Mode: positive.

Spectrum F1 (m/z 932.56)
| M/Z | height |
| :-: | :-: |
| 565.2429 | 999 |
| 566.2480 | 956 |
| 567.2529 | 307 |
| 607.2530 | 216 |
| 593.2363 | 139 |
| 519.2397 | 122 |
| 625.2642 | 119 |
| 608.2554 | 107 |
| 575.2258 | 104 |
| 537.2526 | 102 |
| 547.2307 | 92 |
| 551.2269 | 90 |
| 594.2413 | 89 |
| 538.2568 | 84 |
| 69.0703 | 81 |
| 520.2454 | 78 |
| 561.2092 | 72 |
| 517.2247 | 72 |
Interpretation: By mass alone: 69.0703 C5H9+. Formula: undetermined. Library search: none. Eluted at 50 s.

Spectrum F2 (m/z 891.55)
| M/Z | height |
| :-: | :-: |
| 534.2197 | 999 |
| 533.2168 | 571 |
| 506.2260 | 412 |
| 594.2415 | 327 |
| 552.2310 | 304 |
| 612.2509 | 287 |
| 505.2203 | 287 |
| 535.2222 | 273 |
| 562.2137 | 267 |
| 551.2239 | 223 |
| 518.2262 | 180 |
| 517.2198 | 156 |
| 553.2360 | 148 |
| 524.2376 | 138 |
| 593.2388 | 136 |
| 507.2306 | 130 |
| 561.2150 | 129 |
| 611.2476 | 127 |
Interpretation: Ion formula probably C54H73N4O7+. What was isolated is the M+2 isotope of that ion. Eluted at 50 s.

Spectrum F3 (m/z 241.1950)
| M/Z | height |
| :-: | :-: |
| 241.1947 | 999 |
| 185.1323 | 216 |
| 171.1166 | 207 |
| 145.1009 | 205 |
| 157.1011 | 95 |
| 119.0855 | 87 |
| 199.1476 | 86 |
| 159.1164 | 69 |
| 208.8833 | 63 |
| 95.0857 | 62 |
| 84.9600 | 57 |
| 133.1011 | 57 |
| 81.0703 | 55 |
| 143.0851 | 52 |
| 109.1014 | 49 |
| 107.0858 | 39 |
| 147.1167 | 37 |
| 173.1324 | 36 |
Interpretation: By mass alone: 171.1166 C13H15+, 157.1011 C12H13+, 143.0851 C11H11+, 119.0855 C9H11+, 109.1014 C8H13+, 107.0858 C8H11+, 95.0857 C7H11+, 81.0703 C6H9+. Formula: undetermined. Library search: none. Eluted at 189 s.

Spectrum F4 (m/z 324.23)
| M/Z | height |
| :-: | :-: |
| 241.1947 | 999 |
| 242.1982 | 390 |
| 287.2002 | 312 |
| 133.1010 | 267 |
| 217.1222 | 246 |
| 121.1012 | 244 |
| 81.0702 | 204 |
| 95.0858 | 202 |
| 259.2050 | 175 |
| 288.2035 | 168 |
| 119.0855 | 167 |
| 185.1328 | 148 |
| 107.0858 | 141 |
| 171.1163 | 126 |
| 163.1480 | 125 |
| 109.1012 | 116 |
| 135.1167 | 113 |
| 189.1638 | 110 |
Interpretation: By mass alone: 171.1163 C13H15+, 119.0855 C9H11+, 109.1012 C8H13+, 107.0858 C8H11+, 95.0858 C7H11+, 81.0702 C6H9+. Formula: undetermined. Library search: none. Eluted at 189 s.

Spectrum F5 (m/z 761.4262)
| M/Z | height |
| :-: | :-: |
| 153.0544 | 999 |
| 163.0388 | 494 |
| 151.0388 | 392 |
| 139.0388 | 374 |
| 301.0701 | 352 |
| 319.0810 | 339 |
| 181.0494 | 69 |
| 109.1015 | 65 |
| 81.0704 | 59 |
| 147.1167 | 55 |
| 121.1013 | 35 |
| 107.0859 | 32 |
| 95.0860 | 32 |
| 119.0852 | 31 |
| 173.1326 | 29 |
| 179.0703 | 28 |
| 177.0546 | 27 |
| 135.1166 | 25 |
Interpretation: By mass alone: 109.1015 C8H13+, 81.0704 C6H9+. Formula: undetermined. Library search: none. Eluted at 196 s.

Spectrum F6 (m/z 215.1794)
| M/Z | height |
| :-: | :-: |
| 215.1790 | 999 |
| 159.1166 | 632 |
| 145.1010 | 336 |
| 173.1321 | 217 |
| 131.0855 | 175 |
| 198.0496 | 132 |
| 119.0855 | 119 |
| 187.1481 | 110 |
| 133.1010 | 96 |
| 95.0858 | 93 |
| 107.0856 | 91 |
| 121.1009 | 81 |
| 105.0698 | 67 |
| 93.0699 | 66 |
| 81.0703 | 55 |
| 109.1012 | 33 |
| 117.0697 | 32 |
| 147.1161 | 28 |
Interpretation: By mass alone: 131.0855 C10H11+, 119.0855 C9H11+, 117.0697 C9H9+, 109.1012 C8H13+, 107.0856 C8H11+, 105.0698 C8H9+, 95.0858 C7H11+, 93.0699 C7H9+, 81.0703 C6H9+. Formula: undetermined. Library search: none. Eluted at 199 s.

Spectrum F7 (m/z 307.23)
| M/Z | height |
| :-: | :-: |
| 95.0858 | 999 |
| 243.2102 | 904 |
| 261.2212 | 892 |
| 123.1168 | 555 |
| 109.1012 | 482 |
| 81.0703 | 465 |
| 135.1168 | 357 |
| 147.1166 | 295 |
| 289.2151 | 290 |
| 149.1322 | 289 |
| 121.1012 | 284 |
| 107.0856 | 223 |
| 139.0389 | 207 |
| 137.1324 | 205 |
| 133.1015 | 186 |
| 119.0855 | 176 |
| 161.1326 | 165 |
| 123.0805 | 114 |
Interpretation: By mass alone: 107.0856 C8H11+, 95.0858 C7H11+, 81.0703 C6H9+. Formula: undetermined. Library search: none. Eluted at 202 s.

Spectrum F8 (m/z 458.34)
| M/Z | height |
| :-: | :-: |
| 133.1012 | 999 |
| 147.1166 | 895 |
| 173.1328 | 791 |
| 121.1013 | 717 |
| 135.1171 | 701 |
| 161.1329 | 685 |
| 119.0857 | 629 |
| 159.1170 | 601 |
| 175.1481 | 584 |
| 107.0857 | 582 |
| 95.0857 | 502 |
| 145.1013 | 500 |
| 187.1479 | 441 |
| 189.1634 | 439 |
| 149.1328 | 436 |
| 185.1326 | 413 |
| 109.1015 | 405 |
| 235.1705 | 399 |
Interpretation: By mass alone: 119.0857 C9H11+, 109.1015 C8H13+, 107.0857 C8H11+, 95.0857 C7H11+. Formula: undetermined. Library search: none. Eluted at 219 s.

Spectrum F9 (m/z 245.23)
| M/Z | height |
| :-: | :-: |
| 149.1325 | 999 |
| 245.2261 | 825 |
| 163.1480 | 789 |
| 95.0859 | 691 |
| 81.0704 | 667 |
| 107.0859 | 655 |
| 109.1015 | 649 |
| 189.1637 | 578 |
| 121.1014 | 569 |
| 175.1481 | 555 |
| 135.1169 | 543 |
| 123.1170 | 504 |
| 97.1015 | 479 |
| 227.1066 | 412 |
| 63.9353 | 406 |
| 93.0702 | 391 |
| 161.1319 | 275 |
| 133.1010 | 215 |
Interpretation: The ion at 123.1170 would be the monomer if this is a proton-bound dimer. Formula: undetermined. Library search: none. Eluted at 220 s.

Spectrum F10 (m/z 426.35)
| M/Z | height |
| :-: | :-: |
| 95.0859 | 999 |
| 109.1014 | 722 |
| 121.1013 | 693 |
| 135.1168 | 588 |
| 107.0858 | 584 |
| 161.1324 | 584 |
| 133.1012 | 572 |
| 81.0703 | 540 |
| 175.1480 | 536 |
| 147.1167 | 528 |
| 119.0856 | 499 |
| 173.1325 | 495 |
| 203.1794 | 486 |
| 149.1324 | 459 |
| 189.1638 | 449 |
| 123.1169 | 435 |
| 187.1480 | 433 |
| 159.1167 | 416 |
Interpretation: By mass alone: 119.0856 C9H11+, 109.1014 C8H13+, 107.0858 C8H11+, 95.0859 C7H11+, 81.0703 C6H9+. Formula: undetermined. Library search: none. Eluted at 223 s.

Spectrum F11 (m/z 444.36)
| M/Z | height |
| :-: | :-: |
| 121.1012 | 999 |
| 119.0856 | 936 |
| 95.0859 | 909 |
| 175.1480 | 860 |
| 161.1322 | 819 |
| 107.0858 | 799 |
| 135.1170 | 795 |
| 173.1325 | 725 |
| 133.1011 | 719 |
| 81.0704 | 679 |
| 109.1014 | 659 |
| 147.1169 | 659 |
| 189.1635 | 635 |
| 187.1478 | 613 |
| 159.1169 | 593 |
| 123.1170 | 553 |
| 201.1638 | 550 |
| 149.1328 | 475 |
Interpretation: By mass alone: 119.0856 C9H11+, 109.1014 C8H13+, 107.0858 C8H11+, 95.0859 C7H11+, 81.0704 C6H9+. Formula: undetermined. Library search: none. Eluted at 223 s.

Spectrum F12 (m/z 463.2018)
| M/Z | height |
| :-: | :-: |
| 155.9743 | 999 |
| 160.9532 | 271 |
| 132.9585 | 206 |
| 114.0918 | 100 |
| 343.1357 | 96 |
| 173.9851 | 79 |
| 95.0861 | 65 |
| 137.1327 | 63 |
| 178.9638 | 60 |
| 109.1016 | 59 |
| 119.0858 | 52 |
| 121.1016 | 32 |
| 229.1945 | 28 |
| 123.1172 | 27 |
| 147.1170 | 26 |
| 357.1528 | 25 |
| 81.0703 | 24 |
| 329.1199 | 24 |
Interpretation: By mass alone: 137.1327 C10H17+, 119.0858 C9H11+, 114.0918 C6H12NO+, 109.1016 C8H13+, 95.0861 C7H11+. Formula: undetermined. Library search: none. Eluted at 226 s.

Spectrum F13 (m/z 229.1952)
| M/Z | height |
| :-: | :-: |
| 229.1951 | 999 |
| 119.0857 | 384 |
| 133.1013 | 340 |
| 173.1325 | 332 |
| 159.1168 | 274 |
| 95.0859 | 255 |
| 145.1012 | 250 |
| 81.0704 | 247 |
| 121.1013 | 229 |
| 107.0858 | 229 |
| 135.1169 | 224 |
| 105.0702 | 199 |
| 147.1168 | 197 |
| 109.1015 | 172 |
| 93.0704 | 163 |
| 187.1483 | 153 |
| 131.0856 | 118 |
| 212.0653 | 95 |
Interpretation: By mass alone: 131.0856 C10H11+, 119.0857 C9H11+, 109.1015 C8H13+, 107.0858 C8H11+, 105.0702 C8H9+, 95.0859 C7H11+, 93.0704 C7H9+, 81.0704 C6H9+. Formula: undetermined. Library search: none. Eluted at 226 s.

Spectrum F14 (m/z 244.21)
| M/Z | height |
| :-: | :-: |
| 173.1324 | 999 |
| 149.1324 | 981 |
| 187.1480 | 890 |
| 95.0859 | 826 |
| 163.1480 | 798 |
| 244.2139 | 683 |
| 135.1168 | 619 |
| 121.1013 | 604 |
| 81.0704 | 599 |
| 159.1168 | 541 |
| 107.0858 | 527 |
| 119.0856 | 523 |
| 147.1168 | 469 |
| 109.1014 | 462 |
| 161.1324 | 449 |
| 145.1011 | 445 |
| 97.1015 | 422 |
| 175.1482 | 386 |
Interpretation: By mass alone: 97.1015 C7H13+. Formula: undetermined. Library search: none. Eluted at 233 s.

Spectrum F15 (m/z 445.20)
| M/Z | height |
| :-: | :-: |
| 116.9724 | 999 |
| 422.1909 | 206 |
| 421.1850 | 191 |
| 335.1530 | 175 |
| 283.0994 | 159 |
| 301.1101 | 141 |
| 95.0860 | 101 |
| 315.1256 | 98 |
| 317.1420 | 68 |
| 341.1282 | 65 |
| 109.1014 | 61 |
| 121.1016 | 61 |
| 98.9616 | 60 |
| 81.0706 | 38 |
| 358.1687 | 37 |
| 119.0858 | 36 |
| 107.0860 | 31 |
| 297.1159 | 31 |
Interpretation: By mass alone: 109.1014 C8H13+, 95.0860 C7H11+. Formula: undetermined. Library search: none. Eluted at 261 s.

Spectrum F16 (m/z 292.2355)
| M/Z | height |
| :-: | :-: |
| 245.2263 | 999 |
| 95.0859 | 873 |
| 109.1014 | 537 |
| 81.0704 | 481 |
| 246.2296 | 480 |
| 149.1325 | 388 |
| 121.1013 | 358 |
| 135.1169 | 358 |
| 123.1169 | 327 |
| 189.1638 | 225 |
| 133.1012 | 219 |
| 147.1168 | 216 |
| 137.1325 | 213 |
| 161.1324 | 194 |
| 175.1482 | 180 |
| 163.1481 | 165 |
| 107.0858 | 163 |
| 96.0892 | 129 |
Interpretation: Ion formula probably C19H31O2+. What was isolated is the M+1 isotope of that ion. Eluted at 262 s.

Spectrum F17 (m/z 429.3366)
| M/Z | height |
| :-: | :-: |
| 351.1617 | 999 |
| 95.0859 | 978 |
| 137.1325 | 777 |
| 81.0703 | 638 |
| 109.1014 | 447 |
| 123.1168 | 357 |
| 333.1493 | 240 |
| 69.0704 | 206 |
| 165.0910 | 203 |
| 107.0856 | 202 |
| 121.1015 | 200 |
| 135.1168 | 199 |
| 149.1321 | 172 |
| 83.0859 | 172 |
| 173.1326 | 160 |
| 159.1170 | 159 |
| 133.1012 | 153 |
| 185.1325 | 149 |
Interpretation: By mass alone: 137.1325 C10H17+, 109.1014 C8H13+, 107.0856 C8H11+, 95.0859 C7H11+, 83.0859 C6H11+, 81.0703 C6H9+, 69.0704 C5H9+. Formula: undetermined. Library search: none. Eluted at 265 s.

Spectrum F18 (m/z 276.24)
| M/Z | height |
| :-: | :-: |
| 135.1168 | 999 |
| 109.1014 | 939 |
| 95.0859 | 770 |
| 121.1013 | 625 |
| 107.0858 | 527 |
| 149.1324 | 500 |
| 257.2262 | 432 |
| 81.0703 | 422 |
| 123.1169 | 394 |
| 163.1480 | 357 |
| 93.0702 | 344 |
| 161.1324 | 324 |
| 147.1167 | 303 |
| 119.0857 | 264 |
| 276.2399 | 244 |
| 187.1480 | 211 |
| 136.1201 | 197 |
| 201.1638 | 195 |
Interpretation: By mass alone: 109.1014 C8H13+, 95.0859 C7H11+, 81.0703 C6H9+. Formula: undetermined. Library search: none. Eluted at 276 s.

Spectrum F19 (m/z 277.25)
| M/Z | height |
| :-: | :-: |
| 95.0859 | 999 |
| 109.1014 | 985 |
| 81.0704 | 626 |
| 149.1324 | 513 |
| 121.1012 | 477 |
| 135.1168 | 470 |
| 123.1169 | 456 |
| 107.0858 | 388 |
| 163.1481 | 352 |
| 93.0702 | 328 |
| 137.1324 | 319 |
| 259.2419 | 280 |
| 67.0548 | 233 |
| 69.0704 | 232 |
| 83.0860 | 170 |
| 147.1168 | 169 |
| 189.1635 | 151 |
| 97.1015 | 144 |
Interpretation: By mass alone: 97.1015 C7H13+, 83.0860 C6H11+, 69.0704 C5H9+, 67.0548 C5H7+. Formula: undetermined. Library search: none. Eluted at 280 s.

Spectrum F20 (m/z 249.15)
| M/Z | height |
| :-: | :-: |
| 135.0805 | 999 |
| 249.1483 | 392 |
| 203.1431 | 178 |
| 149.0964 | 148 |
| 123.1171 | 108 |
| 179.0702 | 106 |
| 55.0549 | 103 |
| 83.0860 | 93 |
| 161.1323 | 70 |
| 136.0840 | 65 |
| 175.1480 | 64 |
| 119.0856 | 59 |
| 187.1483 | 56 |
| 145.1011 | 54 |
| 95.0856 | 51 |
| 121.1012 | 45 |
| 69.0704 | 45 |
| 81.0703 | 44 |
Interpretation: By mass alone: 149.0964 C10H13O+, 135.0805 C9H11O+, 119.0856 C9H11+, 95.0856 C7H11+, 83.0860 C6H11+, 55.0549 C4H7+. Formula: undetermined. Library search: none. Eluted at 289 s.

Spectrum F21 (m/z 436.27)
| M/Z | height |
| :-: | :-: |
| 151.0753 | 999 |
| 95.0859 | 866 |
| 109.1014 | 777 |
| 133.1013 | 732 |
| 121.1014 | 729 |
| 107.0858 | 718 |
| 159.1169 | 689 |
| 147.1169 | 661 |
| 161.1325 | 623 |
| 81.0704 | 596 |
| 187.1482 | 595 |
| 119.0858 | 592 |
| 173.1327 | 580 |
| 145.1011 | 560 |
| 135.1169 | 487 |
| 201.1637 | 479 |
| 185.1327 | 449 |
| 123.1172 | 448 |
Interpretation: By mass alone: 119.0858 C9H11+, 109.1014 C8H13+, 107.0858 C8H11+, 95.0859 C7H11+, 81.0704 C6H9+. Formula: undetermined. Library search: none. Eluted at 311 s.

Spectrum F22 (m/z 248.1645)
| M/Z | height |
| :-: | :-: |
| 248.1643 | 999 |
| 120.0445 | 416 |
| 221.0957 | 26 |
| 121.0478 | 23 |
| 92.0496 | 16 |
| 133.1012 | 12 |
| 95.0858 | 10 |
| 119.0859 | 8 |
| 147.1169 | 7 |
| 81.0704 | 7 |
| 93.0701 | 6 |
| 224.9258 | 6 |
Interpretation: Formula: undetermined. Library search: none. Eluted at 315 s.

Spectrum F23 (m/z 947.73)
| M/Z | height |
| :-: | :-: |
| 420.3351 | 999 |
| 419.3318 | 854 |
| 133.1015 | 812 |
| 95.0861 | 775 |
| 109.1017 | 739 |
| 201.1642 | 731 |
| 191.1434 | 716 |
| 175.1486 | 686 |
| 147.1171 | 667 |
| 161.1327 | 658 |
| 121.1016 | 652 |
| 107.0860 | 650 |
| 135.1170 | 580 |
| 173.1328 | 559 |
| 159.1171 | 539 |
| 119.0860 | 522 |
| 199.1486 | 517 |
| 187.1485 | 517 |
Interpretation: By mass alone: 119.0860 C9H11+, 109.1017 C8H13+, 107.0860 C8H11+, 95.0861 C7H11+. Formula: undetermined. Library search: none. Eluted at 324 s.

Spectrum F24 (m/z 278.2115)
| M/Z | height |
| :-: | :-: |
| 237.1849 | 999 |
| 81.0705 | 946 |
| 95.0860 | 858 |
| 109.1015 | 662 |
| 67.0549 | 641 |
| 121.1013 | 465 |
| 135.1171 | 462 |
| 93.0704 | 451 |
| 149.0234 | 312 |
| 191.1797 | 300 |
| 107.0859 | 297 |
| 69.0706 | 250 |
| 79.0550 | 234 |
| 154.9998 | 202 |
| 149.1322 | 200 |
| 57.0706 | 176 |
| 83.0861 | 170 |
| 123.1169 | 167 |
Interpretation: By mass alone: 109.1015 C8H13+, 107.0859 C8H11+, 95.0860 C7H11+, 93.0704 C7H9+, 83.0861 C6H11+, 81.0705 C6H9+, 79.0550 C6H7+, 69.0706 C5H9+, 67.0549 C5H7+, 57.0706 C4H9+. Formula: undetermined. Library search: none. Eluted at 335 s.

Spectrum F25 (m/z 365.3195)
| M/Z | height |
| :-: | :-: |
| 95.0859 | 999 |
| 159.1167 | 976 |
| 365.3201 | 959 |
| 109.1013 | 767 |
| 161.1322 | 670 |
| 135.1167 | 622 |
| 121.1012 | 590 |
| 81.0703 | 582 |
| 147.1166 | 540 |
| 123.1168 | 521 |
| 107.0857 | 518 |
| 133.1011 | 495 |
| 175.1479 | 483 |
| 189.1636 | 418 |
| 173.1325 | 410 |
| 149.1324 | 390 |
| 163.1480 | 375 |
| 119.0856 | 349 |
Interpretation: By mass alone: 119.0856 C9H11+, 109.1013 C8H13+, 107.0857 C8H11+, 95.0859 C7H11+, 81.0703 C6H9+. Formula: undetermined. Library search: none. Eluted at 339 s.

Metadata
Sample origin: Euphorbiaceae
MS platform: Q-Exactive Plus
Preparation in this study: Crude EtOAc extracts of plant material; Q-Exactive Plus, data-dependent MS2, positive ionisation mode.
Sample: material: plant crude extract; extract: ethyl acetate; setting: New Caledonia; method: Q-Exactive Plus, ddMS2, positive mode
Study: New Caledonian Euphorbiaceae part1
